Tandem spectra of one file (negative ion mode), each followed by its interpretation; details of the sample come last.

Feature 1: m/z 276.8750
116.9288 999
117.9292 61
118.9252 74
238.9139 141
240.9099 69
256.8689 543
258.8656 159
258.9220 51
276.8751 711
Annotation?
Reads as inorganic or metal-containing ion. Retention 43 s. CE 30.

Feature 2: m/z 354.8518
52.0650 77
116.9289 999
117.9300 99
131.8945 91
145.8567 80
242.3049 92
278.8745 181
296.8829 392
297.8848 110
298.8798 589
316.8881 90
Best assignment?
Reads as inorganic or metal-containing ion. The spectrum may be mixed. Retention 43 s. CE 30.

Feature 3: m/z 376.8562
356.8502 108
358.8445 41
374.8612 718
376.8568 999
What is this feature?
Reads as inorganic or metal-containing ion. Retention 43 s. CE 30.

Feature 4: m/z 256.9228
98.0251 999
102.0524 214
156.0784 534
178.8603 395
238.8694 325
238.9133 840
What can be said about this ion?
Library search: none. No formula scored well. Losses from the precursor: H2O to 238.9133. Retention 44 s. CE 30.

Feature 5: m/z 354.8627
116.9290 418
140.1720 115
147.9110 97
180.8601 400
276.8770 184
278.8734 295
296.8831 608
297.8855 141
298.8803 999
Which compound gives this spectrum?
Reads as inorganic or metal-containing ion. Retention 44 s. CE 30.

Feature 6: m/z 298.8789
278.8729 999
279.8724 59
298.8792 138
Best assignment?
Reads as inorganic or metal-containing ion. Retention 44 s. CE 30.

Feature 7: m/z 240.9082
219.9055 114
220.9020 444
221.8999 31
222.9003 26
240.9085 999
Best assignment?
Reads as inorganic or metal-containing ion. Retention 44 s. CE 30.

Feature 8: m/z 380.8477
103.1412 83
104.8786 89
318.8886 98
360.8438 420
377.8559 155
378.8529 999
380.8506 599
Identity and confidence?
Reads as inorganic or metal-containing ion. Retention 44 s. CE 30.

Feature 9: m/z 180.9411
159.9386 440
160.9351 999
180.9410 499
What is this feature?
Reads as inorganic or metal-containing ion. Retention 44 s. CE 30.

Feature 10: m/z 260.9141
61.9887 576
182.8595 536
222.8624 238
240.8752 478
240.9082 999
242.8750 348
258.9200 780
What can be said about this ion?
Reads as inorganic or metal-containing ion. Retention 44 s. CE 30.

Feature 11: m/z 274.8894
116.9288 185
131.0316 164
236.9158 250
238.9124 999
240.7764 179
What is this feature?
Reads as inorganic or metal-containing ion. Retention 45 s. CE 30.

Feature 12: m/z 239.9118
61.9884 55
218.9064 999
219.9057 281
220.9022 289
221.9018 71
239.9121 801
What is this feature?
Reads as inorganic or metal-containing ion. Retention 45 s. CE 30.

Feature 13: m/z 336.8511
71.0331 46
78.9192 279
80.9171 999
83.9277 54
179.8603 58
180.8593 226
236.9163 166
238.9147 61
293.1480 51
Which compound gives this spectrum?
Reads as inorganic or metal-containing ion. Retention 45 s. CE 30.

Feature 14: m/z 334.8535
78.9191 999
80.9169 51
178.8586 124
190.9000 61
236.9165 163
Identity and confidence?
Reads as inorganic or metal-containing ion. Retention 45 s. CE 30.

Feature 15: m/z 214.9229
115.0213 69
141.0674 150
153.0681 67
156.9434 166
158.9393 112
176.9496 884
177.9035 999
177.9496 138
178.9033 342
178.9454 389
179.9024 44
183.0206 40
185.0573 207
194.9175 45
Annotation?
Reads as inorganic or metal-containing ion. Retention 45 s. CE 30.

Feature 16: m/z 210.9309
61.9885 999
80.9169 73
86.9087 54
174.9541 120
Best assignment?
Reads as inorganic or metal-containing ion. A better scan would help confirm this. Retention 45 s. CE 30.

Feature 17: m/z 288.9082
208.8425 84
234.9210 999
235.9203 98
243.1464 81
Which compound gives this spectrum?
Ion formula probably C6H4Cl2O7P-. Retention 45 s. CE 30.

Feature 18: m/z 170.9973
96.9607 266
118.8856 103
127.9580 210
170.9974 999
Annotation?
Composition C3H7O6S-; not identified further. Retention 46 s. CE 30.

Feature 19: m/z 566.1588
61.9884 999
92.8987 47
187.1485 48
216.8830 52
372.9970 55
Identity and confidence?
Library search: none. Ranked ion formulas (unconfirmed): C31H24N3O8- (65% of fragment height). Retention 46 s. CE 30.

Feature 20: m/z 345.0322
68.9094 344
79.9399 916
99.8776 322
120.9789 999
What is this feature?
Reads as inorganic or metal-containing ion. Retention 50 s. CE 30.

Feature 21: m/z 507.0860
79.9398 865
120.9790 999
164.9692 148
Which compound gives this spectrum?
Reads as inorganic or metal-containing ion. Retention 50 s. CE 30.

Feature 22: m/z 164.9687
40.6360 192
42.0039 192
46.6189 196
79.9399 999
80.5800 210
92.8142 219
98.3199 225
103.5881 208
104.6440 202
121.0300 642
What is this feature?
Ion formula probably C4H5O3S2-. Much of the strong signal is not assigned to this ion. Retention 50 s. CE 30.

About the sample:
Species: Thermus thermophilus
Instrument: Thermo Orbitrap Exploris 120
Sample: material: sterilized milk culture; strain: isolate AR1; group: thermophile; method: negative ion mode; treatment: thermophilic isolate inoculated, 55 C for 48 hours; chromatography: Reversed phase; ACQUITY UPLC HSS T3 (150 x 2.1mm,1.8um)
Project: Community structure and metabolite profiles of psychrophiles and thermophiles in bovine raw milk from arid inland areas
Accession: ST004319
